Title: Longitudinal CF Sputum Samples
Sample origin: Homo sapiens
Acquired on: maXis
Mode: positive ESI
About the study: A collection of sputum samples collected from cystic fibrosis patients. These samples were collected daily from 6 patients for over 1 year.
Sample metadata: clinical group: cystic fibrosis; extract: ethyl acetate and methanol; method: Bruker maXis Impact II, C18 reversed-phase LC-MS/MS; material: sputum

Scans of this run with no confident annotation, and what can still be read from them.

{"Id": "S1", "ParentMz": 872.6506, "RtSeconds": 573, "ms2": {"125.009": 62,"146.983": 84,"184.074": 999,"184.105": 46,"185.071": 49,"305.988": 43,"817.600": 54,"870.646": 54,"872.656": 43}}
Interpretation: A weak lead: PC O-44:8, C52H90NO7P, [M+H]+.
Annotated peaks: m/z 872.656 C52H91NO7P+ precursor | m/z 184.074 C5H15NO4P+ | m/z 146.983 C4H4O4P+

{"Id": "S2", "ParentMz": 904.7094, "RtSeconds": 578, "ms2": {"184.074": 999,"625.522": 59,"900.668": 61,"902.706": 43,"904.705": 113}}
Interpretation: Tentative composition C54H99NO7P+. This scan alone may not settle the call.

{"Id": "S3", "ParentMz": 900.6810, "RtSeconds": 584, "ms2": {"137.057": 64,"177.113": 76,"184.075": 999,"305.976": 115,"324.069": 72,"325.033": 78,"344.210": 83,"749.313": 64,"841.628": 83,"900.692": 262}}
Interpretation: A weak lead: PC O-46:8, C54H94NO7P, [M+H]+.
Annotated peaks: m/z 900.692 C54H95NO7P+ precursor | m/z 184.075 C12H10NO+

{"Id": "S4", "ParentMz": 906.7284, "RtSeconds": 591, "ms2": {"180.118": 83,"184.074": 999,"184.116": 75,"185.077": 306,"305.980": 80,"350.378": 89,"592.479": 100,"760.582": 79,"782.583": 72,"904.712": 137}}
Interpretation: C54H101NO7P+; most likely C54H100NO7P as [M+H]+. No structure assigned. Class: Glycerophospholipids.
Annotated peaks: m/z 350.378 C24H48N+ | m/z 184.074 C5H15NO4P+

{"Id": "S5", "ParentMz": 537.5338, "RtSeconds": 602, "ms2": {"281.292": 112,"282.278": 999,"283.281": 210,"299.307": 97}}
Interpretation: [M+H]+ of C34H68N2O2; a weak lead is N-[2-(hexadecanoylamino)ethyl]hexadecanamide, CCCCCCCCCCCCCCCC(=O)NCCNC(=O)CCCCCCCCCCCCCCC or something close to it. Class: Fatty Acyls. This scan alone may not settle the call.
Structure candidates for C34H68N2O2 [M+H]+, most likely first: N-[2-(hexadecanoylamino)ethyl]hexadecanamide, CCCCCCCCCCCCCCCC(=O)NCCNC(=O)CCCCCCCCCCCCCCC 0.59 | none of these 0.41
Annotated peaks: m/z 299.307 C18H39N2O+ | m/z 282.278 C18H36NO+

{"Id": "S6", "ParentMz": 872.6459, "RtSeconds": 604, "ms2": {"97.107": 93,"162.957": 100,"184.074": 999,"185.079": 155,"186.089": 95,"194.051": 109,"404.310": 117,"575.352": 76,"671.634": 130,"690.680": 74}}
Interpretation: Tentative composition C50H92NNaO7P+. Another ion of the same compound would help confirm this.

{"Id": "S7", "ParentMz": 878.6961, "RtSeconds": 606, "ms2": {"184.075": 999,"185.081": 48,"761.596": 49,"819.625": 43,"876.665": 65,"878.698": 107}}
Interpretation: C52H97NO7P+; most likely C52H96NO7P as [M+H]+. No structure assigned.
Annotated peaks: m/z 878.698 C52H97NO7P+ precursor | m/z 819.625 C49H88O7P+ (C3H9N lost) | m/z 761.596 C50H82O3P+ | m/z 184.075 C12H10NO+

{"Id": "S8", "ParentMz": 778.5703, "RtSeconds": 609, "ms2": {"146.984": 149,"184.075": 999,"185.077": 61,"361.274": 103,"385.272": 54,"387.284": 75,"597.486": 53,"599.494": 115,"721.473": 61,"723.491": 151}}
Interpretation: C45H81NO7P+; most likely C45H80NO7P as [M+H]+. No structure assigned.
Annotated peaks: m/z 361.274 C23H37O3+ | m/z 184.075 C12H10NO+ | m/z 146.984 C4H4O4P+

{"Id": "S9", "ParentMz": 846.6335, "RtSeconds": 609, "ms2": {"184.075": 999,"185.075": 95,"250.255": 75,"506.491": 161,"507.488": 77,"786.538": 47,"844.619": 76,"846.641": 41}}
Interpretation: C50H89NO7P+; most likely C50H88NO7P as [M+H]+. No structure assigned. Class: Glycerophospholipids.
Annotated peaks: m/z 846.641 C50H89NO7P+ precursor | m/z 506.491 C33H64NO2+ | m/z 184.075 C12H10NO+

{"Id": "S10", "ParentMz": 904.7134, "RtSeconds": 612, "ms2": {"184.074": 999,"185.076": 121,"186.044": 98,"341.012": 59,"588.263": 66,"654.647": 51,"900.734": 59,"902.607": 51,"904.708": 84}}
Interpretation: Likely the lipid PC O-46:6 (C54H98NO7P, [M+H]+).
Annotated peaks: m/z 904.708 C54H99NO7P+ precursor | m/z 184.074 C5H15NO4P+

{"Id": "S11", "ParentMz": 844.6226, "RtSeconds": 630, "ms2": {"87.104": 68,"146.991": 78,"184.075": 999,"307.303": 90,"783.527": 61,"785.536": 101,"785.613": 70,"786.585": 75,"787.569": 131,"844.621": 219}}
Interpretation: A weak lead: PC O-42:8, C50H86NO7P, [M+H]+. This scan alone may not settle the call.
Annotated peaks: m/z 844.621 C50H87NO7P+ precursor | m/z 184.075 C12H10NO+

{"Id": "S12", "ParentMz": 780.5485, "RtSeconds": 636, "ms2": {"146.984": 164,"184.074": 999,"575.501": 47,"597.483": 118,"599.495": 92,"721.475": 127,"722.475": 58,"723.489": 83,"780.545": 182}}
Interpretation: Tentative composition C42H80NNaO8P+. Class: Glycerophospholipids.
Annotated peaks: m/z 780.545 C42H80NNaO8P+ precursor | m/z 723.489 C39H73NaO8P+ (C3H7N lost) | m/z 721.475 C39H71NaO8P+ (C3H9N lost) | m/z 184.074 C12H10NO+ | m/z 146.984 C4H4O4P+

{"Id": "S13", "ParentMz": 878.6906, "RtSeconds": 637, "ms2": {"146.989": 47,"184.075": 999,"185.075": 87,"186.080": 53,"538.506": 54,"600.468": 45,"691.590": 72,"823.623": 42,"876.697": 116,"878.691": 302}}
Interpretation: Likely the lipid PC O-44:6 (C52H94NO7P, [M+H]+). The selected precursor is its M+2 isotope peak.

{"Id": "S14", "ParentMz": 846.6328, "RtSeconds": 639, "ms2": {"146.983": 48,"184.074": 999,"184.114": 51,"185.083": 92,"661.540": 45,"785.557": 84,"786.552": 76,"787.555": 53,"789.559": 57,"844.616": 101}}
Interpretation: A weak lead: PC O-42:7, C50H88NO7P, [M+H]+.
Annotated peaks: m/z 184.074 C12H10NO+

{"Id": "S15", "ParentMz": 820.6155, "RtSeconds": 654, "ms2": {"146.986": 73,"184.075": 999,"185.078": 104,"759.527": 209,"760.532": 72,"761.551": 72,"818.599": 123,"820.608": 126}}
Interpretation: Likely the lipid PC O-40:6 (C48H86NO7P, [M+H]+). This scan alone may not settle the call.
Annotated peaks: m/z 184.075 C12H10NO+
